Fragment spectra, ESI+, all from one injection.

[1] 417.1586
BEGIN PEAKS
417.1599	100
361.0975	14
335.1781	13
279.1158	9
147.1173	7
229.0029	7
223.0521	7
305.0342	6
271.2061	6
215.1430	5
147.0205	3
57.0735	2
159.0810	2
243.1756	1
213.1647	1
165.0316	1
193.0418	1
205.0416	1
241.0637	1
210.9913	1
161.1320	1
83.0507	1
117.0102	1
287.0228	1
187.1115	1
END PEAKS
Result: Tentatively CC(C)(C)c1ccc(OP2OCC3(COP(O)OC3)CO2)c(C(C)(C)C)c1 (C19H30O6P2, [M+H]+). tR 4.5 min.
Fragment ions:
147.0205: C5H8O3P+
147.1173: C11H15+
159.0810: C11H11O+
161.1320: C12H17+
187.1115: C13H15O+
210.9913: C5H9O5P2+
213.1647: C16H21+
215.1430: C15H19O+
223.0521: C11H12O3P+ loss of C8H19O3P
229.0029: C5H11O6P2+ loss of C14H20
243.1756: C17H23O+ loss of C2H8O5P2
279.1158: C15H20O3P+ loss of C4H11O3P
287.0228: C11H13O5P2+ loss of C8H18O
305.0342: C11H15O6P2+ loss of C8H16
335.1781: C19H28O3P+ loss of H3O3P
361.0975: C15H23O6P2+ loss of C4H8
417.1599: C19H31O6P2+ (precursor)
Possible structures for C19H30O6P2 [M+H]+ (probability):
CC(C)(C)c1ccc(OP2OCC3(COP(O)OC3)CO2)c(C(C)(C)C)c1 (0.60)
something else (0.40)

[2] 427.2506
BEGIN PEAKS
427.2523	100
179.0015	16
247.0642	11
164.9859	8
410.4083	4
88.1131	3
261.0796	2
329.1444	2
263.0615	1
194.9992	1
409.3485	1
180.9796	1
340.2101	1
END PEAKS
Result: Small ions: 88.1131 C5H14N+. Ranked ion formulas (unconfirmed): C26H36ClN2O+ (score 0.10, explains 66%). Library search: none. tR 4.5 min.

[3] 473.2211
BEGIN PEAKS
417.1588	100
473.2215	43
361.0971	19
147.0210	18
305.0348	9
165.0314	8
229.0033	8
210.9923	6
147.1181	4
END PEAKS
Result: Precursor loses C4H8 to 417.1588. Ranked ion formulas (unconfirmed): C23H39O6P2+ (score 0.18, explains 95%). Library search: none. tR 4.5 min.

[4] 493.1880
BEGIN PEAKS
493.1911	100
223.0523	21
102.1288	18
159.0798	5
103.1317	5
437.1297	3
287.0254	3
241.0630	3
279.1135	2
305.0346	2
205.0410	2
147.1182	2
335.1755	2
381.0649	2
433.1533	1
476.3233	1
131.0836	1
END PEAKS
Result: Likely formula C25H34O6P2 ([M+H]+, ion C25H35O6P2+). Likely class: Benzene and substituted derivatives. tR 4.6 min.
Fragment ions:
159.0798: C11H11O+
223.0523: C11H12O3P+
287.0254: C11H13O5P2+
305.0346: C11H15O6P2+ loss of C14H20
381.0649: C17H19O6P2+ loss of C8H16
437.1297: C21H27O6P2+ loss of C4H8
493.1911: C25H35O6P2+ (precursor)
Possible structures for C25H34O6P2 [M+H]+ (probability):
CC(C)(C)c1ccccc1OP1OCC2(CO1)COP(Oc1ccccc1C(C)(C)C)OC2 (0.23)
CC(C)(C)c1ccc(OP2OCC3(COP(Oc4ccccc4)OC3)CO2)c(C(C)(C)C)c1 (in silico) (0.13)
something else (0.64)

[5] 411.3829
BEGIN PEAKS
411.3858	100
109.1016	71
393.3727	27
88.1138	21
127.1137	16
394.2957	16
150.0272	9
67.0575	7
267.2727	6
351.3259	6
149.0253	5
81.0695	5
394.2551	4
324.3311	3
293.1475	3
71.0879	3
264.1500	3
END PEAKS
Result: Best ion formula, uncertain: C26H51O3+. A better scan would help confirm this. tR 4.6 min.
Fragment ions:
81.0695: C6H9+
109.1016: C8H13+
351.3259: C23H43O2+ loss of C3H8O
393.3727: C26H49O2+ loss of H2O
411.3858: C26H51O3+ (precursor)

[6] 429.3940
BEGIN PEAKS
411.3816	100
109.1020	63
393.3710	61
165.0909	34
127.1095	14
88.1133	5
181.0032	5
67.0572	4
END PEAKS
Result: Best ion formula, uncertain: C26H53O4+. Another ion of the same compound would help confirm this. tR 4.6 min.

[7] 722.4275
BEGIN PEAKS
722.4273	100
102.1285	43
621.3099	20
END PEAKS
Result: Small ions: 102.1285 C6H16N+. Ranked ion formulas (unconfirmed): C42H60NO9+ (score 0.11, explains 82%). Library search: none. tR 4.6 min.

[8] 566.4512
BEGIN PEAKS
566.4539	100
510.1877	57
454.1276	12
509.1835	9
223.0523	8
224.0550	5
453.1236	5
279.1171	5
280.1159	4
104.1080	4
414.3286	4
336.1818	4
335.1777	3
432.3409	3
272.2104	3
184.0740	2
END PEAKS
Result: Best ion formula, uncertain: C30H65NO6P+. tR 4.6 min.

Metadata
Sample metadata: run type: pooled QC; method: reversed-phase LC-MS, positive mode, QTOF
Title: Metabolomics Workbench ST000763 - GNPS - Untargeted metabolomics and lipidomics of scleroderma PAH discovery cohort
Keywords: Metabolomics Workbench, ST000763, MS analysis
